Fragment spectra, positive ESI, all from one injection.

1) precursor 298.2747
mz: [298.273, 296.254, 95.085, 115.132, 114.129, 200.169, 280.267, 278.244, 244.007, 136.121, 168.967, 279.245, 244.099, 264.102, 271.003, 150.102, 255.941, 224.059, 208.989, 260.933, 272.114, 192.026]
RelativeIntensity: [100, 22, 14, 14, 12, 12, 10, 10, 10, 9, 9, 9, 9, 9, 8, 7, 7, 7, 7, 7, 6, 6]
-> Ion formula C18H36NO2+; adduct and structure open. Eluted at 4.9 min.

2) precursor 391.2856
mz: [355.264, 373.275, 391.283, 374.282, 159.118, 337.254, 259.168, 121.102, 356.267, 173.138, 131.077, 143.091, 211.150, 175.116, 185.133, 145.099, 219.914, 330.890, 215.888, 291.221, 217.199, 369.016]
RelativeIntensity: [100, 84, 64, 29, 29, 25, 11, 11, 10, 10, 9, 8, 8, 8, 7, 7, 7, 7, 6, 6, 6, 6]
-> Likely formula C24H38O4 ([M+H]+, ion C24H39O4+). Estimated probability 0.73. Eluted at 4.9 min.
Ranked candidates for C24H38O4 [M+H]+: 3a,7k-chenodeoxy-cholic-acid, CC(CCC(=O)O)C1CCC2C3C(=O)CC4CC(O)CCC4(C)C3CCC12C: 7%; 3beta-Hydroxy-11-oxo-5beta-cholan-24-oic Acid, CC(CCC(=O)O)C1CCC2C3CCC4CC(O)CCC4(C)C3C(=O)CC12C: 6%; CC(CCC(=O)O)C1CCC2C3CC(=O)C4CC(O)CCC4(C)C3CCC12C: 3%; other: 84%
Peak formulas, by exact mass: m/z 391.283 C24H39O4+ (precursor); m/z 374.282 C24H38O3+•; m/z 373.275 C24H37O3+ (H2O lost); m/z 355.264 C24H35O2+ (2 H2O lost); m/z 185.133 C14H17+

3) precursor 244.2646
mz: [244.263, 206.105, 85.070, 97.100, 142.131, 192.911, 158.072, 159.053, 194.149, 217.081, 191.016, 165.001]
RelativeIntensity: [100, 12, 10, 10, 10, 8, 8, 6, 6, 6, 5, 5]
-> Ion formula probably C15H34NO+. This scan alone may not settle the call. Eluted at 5.4 min.

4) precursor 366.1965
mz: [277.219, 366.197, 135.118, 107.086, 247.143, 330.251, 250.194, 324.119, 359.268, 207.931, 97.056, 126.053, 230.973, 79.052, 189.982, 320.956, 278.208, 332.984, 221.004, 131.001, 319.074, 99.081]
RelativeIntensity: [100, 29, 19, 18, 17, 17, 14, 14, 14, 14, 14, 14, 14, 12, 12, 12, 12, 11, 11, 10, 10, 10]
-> By mass alone: 99.081 C6H11O+. Formula: undetermined. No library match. Eluted at 5.3 min.

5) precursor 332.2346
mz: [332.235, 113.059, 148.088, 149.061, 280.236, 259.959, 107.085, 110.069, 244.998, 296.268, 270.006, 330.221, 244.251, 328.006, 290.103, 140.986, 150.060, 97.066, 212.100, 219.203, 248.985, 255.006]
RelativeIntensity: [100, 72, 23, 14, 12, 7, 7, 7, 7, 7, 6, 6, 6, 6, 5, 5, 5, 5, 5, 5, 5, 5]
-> By mass alone: 107.085 C8H11+. Formula: undetermined. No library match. Eluted at 5.0 min.

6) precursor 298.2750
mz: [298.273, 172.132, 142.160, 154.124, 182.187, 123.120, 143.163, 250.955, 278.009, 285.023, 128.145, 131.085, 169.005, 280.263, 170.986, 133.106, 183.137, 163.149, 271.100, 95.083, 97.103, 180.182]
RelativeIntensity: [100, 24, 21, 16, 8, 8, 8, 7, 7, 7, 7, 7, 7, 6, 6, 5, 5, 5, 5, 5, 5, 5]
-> Ion formula C18H36NO2+; adduct and structure open. Eluted at 5.0 min.

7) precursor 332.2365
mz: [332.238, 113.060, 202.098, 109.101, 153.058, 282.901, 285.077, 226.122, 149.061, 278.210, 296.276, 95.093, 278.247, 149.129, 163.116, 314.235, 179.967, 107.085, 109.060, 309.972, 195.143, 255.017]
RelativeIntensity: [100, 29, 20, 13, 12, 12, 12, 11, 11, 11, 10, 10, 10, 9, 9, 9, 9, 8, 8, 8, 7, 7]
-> By mass alone: 113.060 C6H9O2+, 109.101 C8H13+, 107.085 C8H11+. Formula: undetermined. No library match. Eluted at 5.1 min.

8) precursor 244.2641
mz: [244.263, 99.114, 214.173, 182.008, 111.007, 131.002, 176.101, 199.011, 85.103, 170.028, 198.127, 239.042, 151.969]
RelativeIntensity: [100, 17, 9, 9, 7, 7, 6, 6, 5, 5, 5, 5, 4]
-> Ion formula probably C15H34NO+. This scan alone may not settle the call. Eluted at 5.4 min.

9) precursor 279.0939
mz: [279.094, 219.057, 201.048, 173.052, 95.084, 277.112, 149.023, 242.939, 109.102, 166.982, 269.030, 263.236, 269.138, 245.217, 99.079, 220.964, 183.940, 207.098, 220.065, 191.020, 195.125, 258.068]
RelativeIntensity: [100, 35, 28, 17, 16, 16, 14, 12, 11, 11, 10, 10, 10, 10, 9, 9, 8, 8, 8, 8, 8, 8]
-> Ion formula probably C18H16OP+. Eluted at 5.0 min.

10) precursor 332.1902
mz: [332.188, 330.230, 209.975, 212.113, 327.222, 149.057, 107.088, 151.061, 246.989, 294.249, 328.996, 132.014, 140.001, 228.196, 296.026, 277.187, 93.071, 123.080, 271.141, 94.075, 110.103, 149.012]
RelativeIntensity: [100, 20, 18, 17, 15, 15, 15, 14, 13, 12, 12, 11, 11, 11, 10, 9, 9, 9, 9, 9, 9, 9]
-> By mass alone: 123.080 C8H11O+. Formula: undetermined. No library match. Eluted at 4.7 min.

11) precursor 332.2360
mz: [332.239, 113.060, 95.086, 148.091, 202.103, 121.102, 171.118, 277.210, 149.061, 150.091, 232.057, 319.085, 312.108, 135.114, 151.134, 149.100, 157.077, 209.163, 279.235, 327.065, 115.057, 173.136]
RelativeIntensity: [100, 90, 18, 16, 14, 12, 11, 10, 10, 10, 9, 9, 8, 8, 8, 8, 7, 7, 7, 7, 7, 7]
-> By mass alone: 113.060 C6H9O2+, 95.086 C7H11+. Formula: undetermined. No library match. Eluted at 5.1 min.

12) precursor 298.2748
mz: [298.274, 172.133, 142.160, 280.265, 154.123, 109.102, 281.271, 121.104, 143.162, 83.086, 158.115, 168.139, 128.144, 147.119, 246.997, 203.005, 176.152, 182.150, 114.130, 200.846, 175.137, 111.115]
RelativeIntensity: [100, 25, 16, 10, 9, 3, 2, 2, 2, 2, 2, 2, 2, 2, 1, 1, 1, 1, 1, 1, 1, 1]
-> Ion formula C18H36NO2+; adduct and structure open. This scan alone may not settle the call. Estimated probability 0.97. Eluted at 5.0 min.
Peak formulas, by exact mass: m/z 298.274 C18H36NO2+ (precursor); m/z 172.133 C9H18NO2+; m/z 168.139 C10H18NO+; m/z 154.123 C9H16NO+; m/z 142.160 C9H20N+; m/z 128.144 C8H18N+; m/z 83.086 C6H11+

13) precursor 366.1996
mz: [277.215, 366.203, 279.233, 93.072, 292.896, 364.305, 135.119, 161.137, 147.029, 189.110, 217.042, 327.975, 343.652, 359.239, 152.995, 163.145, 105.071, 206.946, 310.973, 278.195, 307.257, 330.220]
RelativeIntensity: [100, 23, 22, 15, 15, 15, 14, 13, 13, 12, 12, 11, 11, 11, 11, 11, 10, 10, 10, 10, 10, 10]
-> By mass alone: 147.029 C5H7O5+. Formula: undetermined. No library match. Eluted at 5.2 min.

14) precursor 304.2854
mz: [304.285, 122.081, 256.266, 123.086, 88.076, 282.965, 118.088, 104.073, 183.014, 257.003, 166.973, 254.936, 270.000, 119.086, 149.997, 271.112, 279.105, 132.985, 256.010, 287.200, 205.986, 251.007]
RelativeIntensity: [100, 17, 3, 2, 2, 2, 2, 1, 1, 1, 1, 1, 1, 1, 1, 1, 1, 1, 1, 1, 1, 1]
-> Ion formula probably C17H38NO3+. Estimated probability 0.80. Eluted at 5.7 min.
Peak formulas, by exact mass: m/z 304.285 C17H38NO3+ (precursor); m/z 122.081 C4H12NO3+; m/z 119.086 C9H11+; m/z 88.076 C4H10NO+

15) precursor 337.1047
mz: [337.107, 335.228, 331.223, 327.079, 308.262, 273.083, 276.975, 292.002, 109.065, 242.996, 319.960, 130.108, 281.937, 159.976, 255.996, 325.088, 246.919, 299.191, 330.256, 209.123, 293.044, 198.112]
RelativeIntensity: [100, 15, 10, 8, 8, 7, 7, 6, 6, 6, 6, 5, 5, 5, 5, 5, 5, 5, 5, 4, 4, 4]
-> By mass alone: 109.065 C7H9O+. Formula: undetermined. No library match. Eluted at 5.2 min.

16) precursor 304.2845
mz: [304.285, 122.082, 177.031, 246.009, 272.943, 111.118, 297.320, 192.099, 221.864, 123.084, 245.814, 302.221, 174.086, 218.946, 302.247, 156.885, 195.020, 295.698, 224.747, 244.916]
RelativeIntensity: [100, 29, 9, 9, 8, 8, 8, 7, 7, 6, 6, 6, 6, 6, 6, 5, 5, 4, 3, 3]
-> Ion formula probably C17H38NO3+. This scan alone may not settle the call. Eluted at 5.5 min.

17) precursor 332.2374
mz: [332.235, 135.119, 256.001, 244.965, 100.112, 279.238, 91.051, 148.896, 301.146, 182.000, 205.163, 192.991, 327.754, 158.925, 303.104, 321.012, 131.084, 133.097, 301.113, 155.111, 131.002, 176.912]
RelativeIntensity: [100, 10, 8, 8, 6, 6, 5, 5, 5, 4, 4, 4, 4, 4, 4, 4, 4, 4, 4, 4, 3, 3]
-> By mass alone: 133.097 C5H13N2O2+, 100.112 C6H14N+. Formula: undetermined. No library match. Eluted at 5.0 min.

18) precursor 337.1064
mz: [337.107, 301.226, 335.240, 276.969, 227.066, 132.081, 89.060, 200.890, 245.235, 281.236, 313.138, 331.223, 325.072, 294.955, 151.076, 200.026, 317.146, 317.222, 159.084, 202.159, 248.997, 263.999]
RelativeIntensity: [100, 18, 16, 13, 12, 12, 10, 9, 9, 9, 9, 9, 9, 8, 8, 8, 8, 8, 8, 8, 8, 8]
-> By mass alone: 151.076 C9H11O2+, 132.081 C9H10N+, 89.060 C4H9O2+. Formula: undetermined. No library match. Eluted at 5.5 min.

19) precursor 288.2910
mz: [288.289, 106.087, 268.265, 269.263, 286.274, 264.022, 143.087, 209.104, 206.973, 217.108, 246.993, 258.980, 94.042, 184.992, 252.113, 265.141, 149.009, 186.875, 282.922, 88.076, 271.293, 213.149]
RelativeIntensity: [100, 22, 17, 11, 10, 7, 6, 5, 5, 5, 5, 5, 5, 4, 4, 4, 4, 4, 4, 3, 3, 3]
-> Ion formula probably C17H38NO2+. This scan alone may not settle the call. Eluted at 5.5 min.

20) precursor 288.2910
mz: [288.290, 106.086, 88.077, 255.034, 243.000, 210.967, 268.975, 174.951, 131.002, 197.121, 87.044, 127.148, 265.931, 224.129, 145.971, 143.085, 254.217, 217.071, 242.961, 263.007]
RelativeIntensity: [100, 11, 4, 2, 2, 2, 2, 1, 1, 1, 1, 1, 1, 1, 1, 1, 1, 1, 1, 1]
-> Ion formula probably C17H38NO2+. This scan alone may not settle the call. Eluted at 5.3 min.

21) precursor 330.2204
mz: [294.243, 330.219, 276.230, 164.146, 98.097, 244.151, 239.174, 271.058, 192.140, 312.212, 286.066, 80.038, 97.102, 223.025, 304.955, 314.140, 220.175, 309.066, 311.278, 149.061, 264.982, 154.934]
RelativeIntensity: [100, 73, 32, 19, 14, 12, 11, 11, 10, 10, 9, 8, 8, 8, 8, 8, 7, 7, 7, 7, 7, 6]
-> Losses from the precursor: HCl to 294.243. By mass alone: 98.097 C6H12N+. Formula: undetermined. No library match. Eluted at 5.3 min.

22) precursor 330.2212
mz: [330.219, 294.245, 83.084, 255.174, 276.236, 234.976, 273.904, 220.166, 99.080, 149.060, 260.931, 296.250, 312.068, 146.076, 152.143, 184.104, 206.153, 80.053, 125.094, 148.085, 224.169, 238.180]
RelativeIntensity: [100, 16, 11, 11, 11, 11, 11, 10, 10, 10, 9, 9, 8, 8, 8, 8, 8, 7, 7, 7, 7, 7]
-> Losses from the precursor: HCl to 294.245. By mass alone: 152.143 C10H18N+, 99.080 C6H11O+. Formula: undetermined. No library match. Eluted at 5.3 min.

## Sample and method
Species: Mus musculus
Mass spectrometer: maXis
Preparation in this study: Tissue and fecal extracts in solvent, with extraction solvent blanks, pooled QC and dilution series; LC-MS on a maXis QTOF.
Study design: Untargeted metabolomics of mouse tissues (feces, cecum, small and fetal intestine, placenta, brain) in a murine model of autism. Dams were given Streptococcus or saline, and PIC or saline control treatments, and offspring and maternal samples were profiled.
Material: small intestine
Treatment: Streptococcus with saline
Study: CalTech murine model autism study
Keywords: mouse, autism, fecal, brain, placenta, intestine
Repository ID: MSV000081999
